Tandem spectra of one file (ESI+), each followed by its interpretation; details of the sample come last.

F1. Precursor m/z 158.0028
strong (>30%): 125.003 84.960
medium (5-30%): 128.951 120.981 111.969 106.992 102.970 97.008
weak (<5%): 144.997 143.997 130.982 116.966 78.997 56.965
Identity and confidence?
Reads as calcium adduct ion (CaC6H4N3+). RT 21 s.

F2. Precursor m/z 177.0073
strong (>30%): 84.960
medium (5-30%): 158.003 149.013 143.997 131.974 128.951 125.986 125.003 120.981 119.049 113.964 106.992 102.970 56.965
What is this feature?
Reads as calcium adduct ion (CaC4H9O5+). RT 19 s.

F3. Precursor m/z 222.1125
strong (>30%): 222.113 [C12H16NO3+ (precursor)] 111.080 [C7H11O+ (C5H5NO2 lost)] 90.977 57.070 [C4H9+ (C8H7NO3 lost)]
medium (5-30%): 193.159 178.123 [C11H16NO+ (CO2 lost)] 175.148 165.091 [C10H13O2+ (C2H3NO lost)] 161.096 [C11H13O+ (CH3NO2 lost)] 149.024 [C8H5O3+ (C4H11N lost)] 137.096 [C9H13O+ (C3H3NO2 lost)] 119.049 [C8H7O+ (C4H9NO2 lost)] 109.101 [C8H13+ (C4H3NO3 lost)] 58.066 [C3H8N+ (C9H8O3 lost)]
Identity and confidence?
Likely formula C12H15NO3 ([M+H]+, ion C12H16NO3+). RT 21 s.

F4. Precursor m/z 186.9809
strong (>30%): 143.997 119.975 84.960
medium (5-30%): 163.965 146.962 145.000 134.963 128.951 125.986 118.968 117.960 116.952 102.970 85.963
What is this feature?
Reads as inorganic or metal-containing ion. RT 19 s.

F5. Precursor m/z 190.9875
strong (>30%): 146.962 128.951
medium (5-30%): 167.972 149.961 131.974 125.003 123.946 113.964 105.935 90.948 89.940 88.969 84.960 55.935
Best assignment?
Reads as inorganic or metal-containing ion. RT 21 s.

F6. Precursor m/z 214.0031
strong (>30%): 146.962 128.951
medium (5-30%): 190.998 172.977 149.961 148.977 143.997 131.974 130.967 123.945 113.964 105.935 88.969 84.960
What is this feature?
Reads as inorganic or metal-containing ion. RT 22 s.

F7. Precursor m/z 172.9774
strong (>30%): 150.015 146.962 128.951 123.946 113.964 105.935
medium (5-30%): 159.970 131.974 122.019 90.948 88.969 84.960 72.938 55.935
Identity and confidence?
Reads as inorganic or metal-containing ion. RT 19 s.

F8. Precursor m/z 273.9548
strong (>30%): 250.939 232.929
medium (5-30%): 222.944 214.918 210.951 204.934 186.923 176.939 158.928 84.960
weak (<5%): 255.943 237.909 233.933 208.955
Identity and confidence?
Reads as inorganic or metal-containing ion. RT 19 s.

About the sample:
MS platform: Q Exactive
Run type: medium control
Material: water
Data set: ONR RatStudy
